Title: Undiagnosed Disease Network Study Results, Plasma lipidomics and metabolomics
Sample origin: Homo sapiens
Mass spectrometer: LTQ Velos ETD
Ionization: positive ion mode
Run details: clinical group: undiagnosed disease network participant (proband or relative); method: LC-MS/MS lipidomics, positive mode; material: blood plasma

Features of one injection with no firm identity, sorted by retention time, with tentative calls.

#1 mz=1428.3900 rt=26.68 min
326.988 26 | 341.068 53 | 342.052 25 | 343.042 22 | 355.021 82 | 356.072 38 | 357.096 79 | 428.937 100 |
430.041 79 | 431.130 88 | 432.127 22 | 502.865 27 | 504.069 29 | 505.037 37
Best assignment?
Reads as siloxane background ion. A better scan would help confirm this. (p = 0.93)

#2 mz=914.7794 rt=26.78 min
95.085 7 = C7H11+ | 97.101 3 | 109.101 5 = C8H13+ | 121.101 6 = C9H13+ | 123.117 2 | 135.117 6 = C10H15+ | 149.133 4 | 247.242 3 |
265.253 14 = C18H33O+ | 339.290 3 | 601.523 3 | 603.535 100 = C39H71O4+
Best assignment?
Best ion formula, uncertain: C57H104NO7+.

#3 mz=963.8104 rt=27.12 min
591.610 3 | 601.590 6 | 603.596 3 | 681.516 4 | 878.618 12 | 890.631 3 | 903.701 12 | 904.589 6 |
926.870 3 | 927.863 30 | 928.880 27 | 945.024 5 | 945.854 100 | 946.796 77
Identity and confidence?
Best ion formula, uncertain: C61H107N2O6+. Another ion of the same compound would help confirm this. Much of the strong signal is not assigned to this ion.

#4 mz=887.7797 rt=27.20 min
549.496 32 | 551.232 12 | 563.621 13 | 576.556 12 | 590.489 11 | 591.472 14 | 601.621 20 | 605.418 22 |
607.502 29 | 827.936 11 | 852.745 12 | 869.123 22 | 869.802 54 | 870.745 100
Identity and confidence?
Best ion formula, uncertain: C55H103N2O6+. Another ion of the same compound would help confirm this.

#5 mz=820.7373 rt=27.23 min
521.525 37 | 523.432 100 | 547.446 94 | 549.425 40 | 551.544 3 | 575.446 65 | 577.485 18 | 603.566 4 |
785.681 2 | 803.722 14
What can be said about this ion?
Ion formula C51H98NO6+; adduct and structure open. A better scan would help confirm this. Much of the strong signal is not assigned to this ion.

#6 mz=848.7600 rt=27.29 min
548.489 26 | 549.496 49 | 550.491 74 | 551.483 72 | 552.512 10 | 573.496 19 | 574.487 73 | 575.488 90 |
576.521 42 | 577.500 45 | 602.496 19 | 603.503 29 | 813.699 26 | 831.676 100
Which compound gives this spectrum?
Ion formula C53H100NO6+; adduct and structure open. What was isolated is the M+2 isotope of that ion.

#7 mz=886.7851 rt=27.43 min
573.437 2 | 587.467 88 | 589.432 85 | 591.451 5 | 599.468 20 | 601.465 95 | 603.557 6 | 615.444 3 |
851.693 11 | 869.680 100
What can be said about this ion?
Best ion formula, uncertain: C56H104NO6+.

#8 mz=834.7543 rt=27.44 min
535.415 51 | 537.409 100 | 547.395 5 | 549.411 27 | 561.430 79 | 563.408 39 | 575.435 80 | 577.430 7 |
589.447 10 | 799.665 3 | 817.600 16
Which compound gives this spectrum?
Ion formula C52H100NO6+; adduct and structure open. A better scan would help confirm this. Much of the strong signal is not assigned to this ion.

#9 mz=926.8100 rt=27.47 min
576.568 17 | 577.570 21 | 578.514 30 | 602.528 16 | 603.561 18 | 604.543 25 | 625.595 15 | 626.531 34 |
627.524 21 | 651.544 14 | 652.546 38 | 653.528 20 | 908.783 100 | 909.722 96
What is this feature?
Best ion formula, uncertain: C59H106NO6+. What was isolated is the M+2 isotope of that ion.

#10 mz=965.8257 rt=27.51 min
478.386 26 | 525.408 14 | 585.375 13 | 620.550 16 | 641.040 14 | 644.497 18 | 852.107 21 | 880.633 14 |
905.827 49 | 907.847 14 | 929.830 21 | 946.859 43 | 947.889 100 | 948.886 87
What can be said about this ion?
Best ion formula, uncertain: C61H109N2O6+. Another ion of the same compound would help confirm this.

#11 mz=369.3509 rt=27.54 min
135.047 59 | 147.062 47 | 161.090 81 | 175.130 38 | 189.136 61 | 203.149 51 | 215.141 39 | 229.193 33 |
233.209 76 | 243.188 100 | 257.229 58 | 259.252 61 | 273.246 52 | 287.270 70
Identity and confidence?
Best ion formula, uncertain: C27H45+. A better scan would help confirm this. Much of the strong signal is not assigned to this ion.

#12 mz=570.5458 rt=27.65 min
123.081 8 = C8H11O+ | 125.110 4 | 135.118 10 = C10H15+ | 137.079 6 | 149.125 5 | 151.080 5 | 207.096 6 | 225.133 52 |
254.197 28 | 272.223 100 = C15H30NO3+ | 299.169 21 | 328.287 18 | 496.485 14 | 553.409 5
Which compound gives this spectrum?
Best ion formula, uncertain: C35H72NO4+. (p = 0.54)

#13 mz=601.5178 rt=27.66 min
93.070 9 = C7H9+ | 95.085 36 = C7H11+ | 97.101 12 = C7H13+ | 107.086 9 = C8H11+ | 109.101 26 = C8H13+ | 121.101 20 = C9H13+ | 123.117 16 = C9H15+ | 135.117 19 = C10H15+ |
137.133 8 = C10H17+ | 149.133 12 = C11H17+ | 163.148 8 = C12H19+ | 263.238 18 = C18H31O+ | 265.253 15 = C18H33O+ | 601.520 100 = C39H69O4+ precursor
Which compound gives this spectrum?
Best ion formula, uncertain: C39H69O4+. (p = 0.85)

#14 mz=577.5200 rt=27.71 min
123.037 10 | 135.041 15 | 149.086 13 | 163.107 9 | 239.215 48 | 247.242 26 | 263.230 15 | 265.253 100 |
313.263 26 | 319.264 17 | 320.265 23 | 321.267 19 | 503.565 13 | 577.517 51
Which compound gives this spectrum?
Ion formula C37H69O4+; adduct and structure open. A better scan would help confirm this.

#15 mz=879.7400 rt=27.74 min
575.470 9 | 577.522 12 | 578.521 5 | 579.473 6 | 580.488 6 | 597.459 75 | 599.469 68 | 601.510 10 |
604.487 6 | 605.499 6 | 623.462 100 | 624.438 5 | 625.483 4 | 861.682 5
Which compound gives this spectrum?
Best ion formula, uncertain: C55H100NaO6+. A better scan would help confirm this.

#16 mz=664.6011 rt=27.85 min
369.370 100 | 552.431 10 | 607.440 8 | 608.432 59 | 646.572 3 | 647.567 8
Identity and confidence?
Best ion formula, uncertain: C45H78NO2+. A better scan would help confirm this.

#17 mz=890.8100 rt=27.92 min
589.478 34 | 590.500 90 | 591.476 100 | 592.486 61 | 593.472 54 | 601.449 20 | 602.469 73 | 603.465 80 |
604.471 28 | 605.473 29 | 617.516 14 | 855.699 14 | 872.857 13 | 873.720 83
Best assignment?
Best ion formula, uncertain: C56H106NO6+. What was isolated is the M+2 isotope of that ion.

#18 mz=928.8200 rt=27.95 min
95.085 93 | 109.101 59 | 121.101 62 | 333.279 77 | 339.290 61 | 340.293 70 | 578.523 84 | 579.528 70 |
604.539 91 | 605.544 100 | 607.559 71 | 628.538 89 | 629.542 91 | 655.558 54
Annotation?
Best ion formula, uncertain: C59H108NO6+. What was isolated is the M+2 isotope of that ion.

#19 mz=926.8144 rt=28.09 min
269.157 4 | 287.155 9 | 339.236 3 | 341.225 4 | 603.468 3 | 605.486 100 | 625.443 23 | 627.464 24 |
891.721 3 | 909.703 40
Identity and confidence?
Best ion formula, uncertain: C59H108NO6+. Much of the strong signal is not assigned to this ion.

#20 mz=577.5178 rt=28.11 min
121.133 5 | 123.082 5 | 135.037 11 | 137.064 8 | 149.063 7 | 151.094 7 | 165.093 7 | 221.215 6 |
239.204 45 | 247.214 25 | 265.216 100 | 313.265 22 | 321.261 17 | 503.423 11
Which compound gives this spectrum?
Best ion formula, uncertain: C37H69O4+. A better scan would help confirm this.

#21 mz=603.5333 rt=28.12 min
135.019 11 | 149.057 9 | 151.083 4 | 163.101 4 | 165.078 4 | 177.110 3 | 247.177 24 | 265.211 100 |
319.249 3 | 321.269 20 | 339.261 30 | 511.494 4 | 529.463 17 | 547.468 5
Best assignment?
Ion formula C39H71O4+; adduct and structure open. A better scan would help confirm this. Much of the strong signal is not assigned to this ion.

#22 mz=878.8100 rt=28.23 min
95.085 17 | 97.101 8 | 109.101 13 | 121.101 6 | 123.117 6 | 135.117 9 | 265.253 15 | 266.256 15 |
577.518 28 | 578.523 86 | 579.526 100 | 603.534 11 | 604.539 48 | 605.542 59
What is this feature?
Best ion formula, uncertain: C55H106NO6+. What was isolated is the M+2 isotope of that ion.

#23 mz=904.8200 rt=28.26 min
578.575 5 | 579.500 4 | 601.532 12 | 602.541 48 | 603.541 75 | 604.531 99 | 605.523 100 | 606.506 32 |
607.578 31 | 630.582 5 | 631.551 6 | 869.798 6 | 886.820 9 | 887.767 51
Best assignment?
Best ion formula, uncertain: C57H108NO6+. What was isolated is the M+2 isotope of that ion.

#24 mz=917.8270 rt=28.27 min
590.525 6 | 601.494 4 | 602.512 9 | 603.459 26 | 604.507 46 = C38H68O5+• | 617.506 52 | 618.499 100 = C37H66N2O5+• | 619.606 5 |
620.509 12 | 629.490 5 | 630.518 8 | 632.625 4 | 899.833 4 | 900.707 32
Identity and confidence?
Best ion formula, uncertain: C57H109N2O6+. Another ion of the same compound would help confirm this. (p = 0.76)

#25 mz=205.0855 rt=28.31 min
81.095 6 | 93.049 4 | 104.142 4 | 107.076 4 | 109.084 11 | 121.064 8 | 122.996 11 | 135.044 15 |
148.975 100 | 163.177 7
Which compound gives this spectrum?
Ion formula C12H13O3+; adduct and structure open. A better scan would help confirm this. Much of the strong signal is not assigned to this ion.

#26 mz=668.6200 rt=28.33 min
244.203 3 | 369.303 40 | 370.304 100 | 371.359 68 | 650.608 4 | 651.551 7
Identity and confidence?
Best ion formula, uncertain: C41H82NO5+. A better scan would help confirm this.

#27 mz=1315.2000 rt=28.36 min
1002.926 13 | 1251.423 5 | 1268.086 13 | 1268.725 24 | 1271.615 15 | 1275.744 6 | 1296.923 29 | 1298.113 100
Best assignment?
Ion formula C90H156NO4+; adduct and structure open. Another ion of the same compound would help confirm this. Much of the strong signal is not assigned to this ion.

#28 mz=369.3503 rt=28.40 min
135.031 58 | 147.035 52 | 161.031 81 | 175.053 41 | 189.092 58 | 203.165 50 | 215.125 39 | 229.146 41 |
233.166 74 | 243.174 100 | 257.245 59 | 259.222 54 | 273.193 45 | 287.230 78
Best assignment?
Ion formula C27H45+; adduct and structure open. A better scan would help confirm this. Much of the strong signal is not assigned to this ion.

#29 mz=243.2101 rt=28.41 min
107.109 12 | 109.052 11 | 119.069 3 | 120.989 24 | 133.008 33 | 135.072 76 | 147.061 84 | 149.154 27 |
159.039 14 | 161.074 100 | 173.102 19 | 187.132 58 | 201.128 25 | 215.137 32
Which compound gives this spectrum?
Ion formula C18H27+; adduct and structure open. A better scan would help confirm this. Much of the strong signal is not assigned to this ion.
